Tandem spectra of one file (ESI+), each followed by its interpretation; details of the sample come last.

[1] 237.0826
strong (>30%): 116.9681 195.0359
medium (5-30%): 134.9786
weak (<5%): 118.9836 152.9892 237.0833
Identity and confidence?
Probably not a sample metabolite as such: calcium adduct ion, CaC8H21O3S+. RT 1045 s.

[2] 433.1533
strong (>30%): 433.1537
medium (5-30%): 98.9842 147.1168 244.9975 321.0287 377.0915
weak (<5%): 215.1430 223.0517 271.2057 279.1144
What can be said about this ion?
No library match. Tentative formulas, best first: C24H27NaO4P+ (score 0.09, explains 94%). Mass differences fit C4H8 to 377.0915. Low-mass fragments fit 147.1168 C11H15+. RT 1147 s.

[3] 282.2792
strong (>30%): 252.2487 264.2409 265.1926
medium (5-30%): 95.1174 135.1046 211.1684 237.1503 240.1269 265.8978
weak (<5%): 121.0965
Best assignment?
The ion is C18H36NO+. This scan alone may not settle the call. Some main peaks are unassigned, so the spectrum may be mixed. RT 1106 s.

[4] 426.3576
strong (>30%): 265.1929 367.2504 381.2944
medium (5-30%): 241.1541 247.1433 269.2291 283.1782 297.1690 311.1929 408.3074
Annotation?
Tentative composition C25H48NO4+. This scan alone may not settle the call. Some main peaks are unassigned, so the spectrum may be mixed. RT 1187 s.

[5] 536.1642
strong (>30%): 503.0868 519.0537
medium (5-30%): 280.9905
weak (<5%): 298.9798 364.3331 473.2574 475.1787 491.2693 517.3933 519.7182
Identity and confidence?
Likely siloxane background ion. This scan alone may not settle the call. RT 1141 s.

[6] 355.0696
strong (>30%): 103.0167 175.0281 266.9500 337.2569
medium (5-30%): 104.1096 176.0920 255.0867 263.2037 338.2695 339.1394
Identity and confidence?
Likely siloxane background ion. This scan alone may not settle the call. RT 1194 s.

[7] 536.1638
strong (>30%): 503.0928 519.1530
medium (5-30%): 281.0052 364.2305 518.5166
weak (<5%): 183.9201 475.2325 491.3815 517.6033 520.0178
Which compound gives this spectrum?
Likely siloxane background ion. This scan alone may not settle the call. RT 1207 s.

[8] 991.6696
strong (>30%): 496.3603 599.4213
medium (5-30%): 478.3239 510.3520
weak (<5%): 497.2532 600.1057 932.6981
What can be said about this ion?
The ion is C48H101N2O14P2+. This scan alone may not settle the call. RT 1064 s.
Peaks:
599.4213 C30H65O7P2+

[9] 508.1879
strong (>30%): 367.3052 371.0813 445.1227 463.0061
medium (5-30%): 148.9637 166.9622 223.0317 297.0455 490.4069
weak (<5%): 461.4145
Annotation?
Likely siloxane background ion. This scan alone may not settle the call. RT 1146 s.

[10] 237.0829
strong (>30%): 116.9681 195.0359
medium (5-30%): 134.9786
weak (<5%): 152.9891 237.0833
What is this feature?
Probably not a sample metabolite as such: calcium adduct ion, CaC8H21O3S+. RT 1114 s.

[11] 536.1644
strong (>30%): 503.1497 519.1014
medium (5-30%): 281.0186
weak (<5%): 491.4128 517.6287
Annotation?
Likely siloxane background ion. This scan alone may not settle the call. RT 1075 s.

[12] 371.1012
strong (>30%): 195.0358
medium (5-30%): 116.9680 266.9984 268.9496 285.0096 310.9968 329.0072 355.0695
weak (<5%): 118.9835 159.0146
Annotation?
Likely siloxane background ion. This scan alone may not settle the call. RT 1184 s.

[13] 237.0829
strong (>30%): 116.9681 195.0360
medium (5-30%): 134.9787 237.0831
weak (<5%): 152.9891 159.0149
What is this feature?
Probably not a sample metabolite as such: calcium adduct ion, CaC8H21O3S+. RT 1180 s.

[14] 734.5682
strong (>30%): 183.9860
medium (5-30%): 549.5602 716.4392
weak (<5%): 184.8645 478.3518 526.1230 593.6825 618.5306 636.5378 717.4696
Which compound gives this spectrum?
The ion is C40H81NO8P+. This scan alone may not settle the call. RT 1033 s.

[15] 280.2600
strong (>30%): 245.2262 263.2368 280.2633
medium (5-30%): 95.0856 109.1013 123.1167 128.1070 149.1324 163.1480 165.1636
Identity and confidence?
Tentative composition C18H34NO+. RT 1208 s.
Peaks:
95.0856 C7H11+
109.1013 C8H13+
123.1167 C9H15+
128.1070 C7H14NO+
149.1324 C11H17+
163.1480 C12H19+
165.1636 C12H21+
245.2262 C18H29+
263.2368 C18H31O+
280.2633 C18H34NO+ (precursor)

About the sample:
Source: Mus musculus
Acquired on: LTQ Orbitrap Velos
Preparation in this study: MPLEx chloroform/methanol extraction of homogenized lung; lipid (organic) phase analyzed by LC-MS/MS on LTQ Orbitrap Velos, positive mode.
Study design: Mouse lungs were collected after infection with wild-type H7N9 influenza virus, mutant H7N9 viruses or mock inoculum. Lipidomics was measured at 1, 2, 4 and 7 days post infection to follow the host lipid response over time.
Material: lung
Method: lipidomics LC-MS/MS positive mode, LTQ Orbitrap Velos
Treatment: mock infection (PBS)
Time: 1 days
Data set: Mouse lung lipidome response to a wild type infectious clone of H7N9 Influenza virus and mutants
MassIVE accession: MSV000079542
